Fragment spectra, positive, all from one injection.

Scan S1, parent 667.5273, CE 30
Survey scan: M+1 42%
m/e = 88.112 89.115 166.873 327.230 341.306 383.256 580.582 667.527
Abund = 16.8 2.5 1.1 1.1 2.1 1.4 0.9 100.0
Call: Ion formula probably C41H72NaO5+. Observed at 405 s.

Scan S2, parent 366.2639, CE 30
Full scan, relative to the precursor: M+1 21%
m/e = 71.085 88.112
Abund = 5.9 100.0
label = [C5H11+] [C5H14N+]
Call: Ion formula probably C21H36NO4+. Observed at 406 s.

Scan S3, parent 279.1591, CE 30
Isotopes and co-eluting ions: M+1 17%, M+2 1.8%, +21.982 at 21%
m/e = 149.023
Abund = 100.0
label = [C8H5O3+]
Call: C16H23O4+; most likely C16H22O4 as [M+H]+. No structure assigned. Likely class: Benzene and substituted derivatives. Observed at 407 s.
Chance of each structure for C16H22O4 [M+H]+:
- Dibutyl phthalate, CCCCOC(=O)c1ccccc1C(=O)OCCCC: 0.44
- Diisobutyl phthalate, CC(C)COC(=O)c1ccccc1C(=O)OCC(C)C: 0.10
- Octyl hydrogen phthalate, CCCCCCCCOC(=O)c1ccccc1C(=O)O: 0.07
- something else: 0.39

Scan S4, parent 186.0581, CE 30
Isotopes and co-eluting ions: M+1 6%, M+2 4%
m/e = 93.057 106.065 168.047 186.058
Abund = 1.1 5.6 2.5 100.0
label = [C6H7N+•] [C7H8N+ (loss of CH4O2S)] [C8H10NOS+ (loss of H2O)] [precursor]
Call: Ion formula probably C8H12NO2S+. The call may need more than this one scan. Observed at 407 s.

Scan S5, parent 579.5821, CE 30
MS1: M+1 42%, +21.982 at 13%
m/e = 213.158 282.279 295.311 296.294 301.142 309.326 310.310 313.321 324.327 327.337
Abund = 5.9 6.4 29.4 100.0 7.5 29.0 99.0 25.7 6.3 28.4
label = - [C18H36NO+] [C19H39N2+] [C19H38NO+] - [C20H41N2+] [C20H40NO+] [C19H41N2O+] [C21H42NO+] [C20H43N2O+]
Call: [M+H]+ of C37H74N2O2; probably N-[2-(heptadecanoylamino)ethyl]octadecanamide, CCCCCCCCCCCCCCCCCC(=O)NCCNC(=O)CCCCCCCCCCCCCCCC or a near isomer. Likely class: Fatty Acyls. Observed at 408 s.
Chance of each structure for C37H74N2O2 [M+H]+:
- N-[2-(heptadecanoylamino)ethyl]octadecanamide, CCCCCCCCCCCCCCCCCC(=O)NCCNC(=O)CCCCCCCCCCCCCCCC: 0.74
- something else: 0.26

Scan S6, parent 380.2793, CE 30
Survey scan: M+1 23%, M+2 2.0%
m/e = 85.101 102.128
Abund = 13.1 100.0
label = [C6H13+] [C6H16N+]
Call: Ion formula probably C22H38NO4+. Observed at 408 s.

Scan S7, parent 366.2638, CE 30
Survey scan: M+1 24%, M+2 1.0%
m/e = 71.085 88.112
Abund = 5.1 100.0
label = [C5H11+] [C5H14N+]
Call: Ion formula probably C21H36NO4+. Observed at 409 s.

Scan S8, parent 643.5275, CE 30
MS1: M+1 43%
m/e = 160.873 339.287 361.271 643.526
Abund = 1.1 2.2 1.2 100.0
label = - [C19H40NaO3+] [C21H38NaO3+] [precursor]
Call: C39H72NaO5+; most likely C39H72O5 as [M+Na]+. No structure assigned. Likely class: Glycerolipids. Observed at 409 s.

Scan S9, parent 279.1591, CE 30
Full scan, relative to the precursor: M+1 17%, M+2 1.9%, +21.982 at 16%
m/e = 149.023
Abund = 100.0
label = [C8H5O3+]
Call: [M+H]+ of C16H22O4; a weak lead is Dibutyl phthalate, CCCCOC(=O)c1ccccc1C(=O)OCCCC or something close to it. Likely class: Benzene and substituted derivatives. Observed at 409 s.
Chance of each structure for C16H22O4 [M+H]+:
- Dibutyl phthalate, CCCCOC(=O)c1ccccc1C(=O)OCCCC: 0.44
- Diisobutyl phthalate, CC(C)COC(=O)c1ccccc1C(=O)OCC(C)C: 0.06
- Octyl hydrogen phthalate, CCCCCCCCOC(=O)c1ccccc1C(=O)O: 0.05
- something else: 0.45

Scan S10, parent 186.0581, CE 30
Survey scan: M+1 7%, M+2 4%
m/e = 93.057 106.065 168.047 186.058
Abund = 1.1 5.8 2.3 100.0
label = [C6H7N+•] [C7H8N+ (loss of CH4O2S)] [C8H10NOS+ (loss of H2O)] [precursor]
Call: Ion formula probably C8H12NO2S+. The call may need more than this one scan. Observed at 410 s.

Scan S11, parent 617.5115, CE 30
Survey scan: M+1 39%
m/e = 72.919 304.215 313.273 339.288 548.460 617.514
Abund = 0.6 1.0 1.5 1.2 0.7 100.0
label = - - [C19H37O3+] [C21H39O3+] - [precursor]
Call: Ion formula probably C37H70NaO5+. Observed at 410 s.

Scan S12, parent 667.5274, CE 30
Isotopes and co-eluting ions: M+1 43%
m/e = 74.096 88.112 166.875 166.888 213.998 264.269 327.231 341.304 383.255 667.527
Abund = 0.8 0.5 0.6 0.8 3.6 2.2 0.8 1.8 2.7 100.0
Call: Composition C41H72NaO5+; not identified further. Another ion of the same compound would help confirm this. Observed at 411 s.

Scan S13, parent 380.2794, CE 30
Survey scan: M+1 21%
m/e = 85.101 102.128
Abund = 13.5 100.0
label = [C6H13+] [C6H16N+]
Call: Ion formula probably C22H38NO4+. Observed at 411 s.

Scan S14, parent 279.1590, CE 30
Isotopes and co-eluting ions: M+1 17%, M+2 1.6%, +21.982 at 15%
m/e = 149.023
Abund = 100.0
label = [C8H5O3+]
Call: [M+H]+ of C16H22O4; a weak lead is Dibutyl phthalate, CCCCOC(=O)c1ccccc1C(=O)OCCCC or something close to it. Likely class: Benzene and substituted derivatives. Observed at 411 s.
Chance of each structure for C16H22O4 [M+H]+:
- Dibutyl phthalate, CCCCOC(=O)c1ccccc1C(=O)OCCCC: 0.44
- Diisobutyl phthalate, CC(C)COC(=O)c1ccccc1C(=O)OCC(C)C: 0.05
- Octyl hydrogen phthalate, CCCCCCCCOC(=O)c1ccccc1C(=O)O: 0.05
- something else: 0.46

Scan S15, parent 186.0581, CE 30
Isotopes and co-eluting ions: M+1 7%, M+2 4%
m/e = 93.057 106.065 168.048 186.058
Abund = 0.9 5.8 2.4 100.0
label = [C6H7N+•] [C7H8N+ (loss of CH4O2S)] [C8H10NOS+ (loss of H2O)] [precursor]
Call: Ion formula probably C8H12NO2S+. The call may need more than this one scan. Observed at 412 s.

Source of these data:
Organism: Homo sapiens
Acquired on: Thermo Q Exactive HF hybrid Orbitrap
Mass range: lowmz
Method: reversed phase C18, positive mode
Treatment: fatty acid supplementation
Genotype: HADHA mutant
Time: 6 days
Material: iPSC-derived cardiomyocytes
Project: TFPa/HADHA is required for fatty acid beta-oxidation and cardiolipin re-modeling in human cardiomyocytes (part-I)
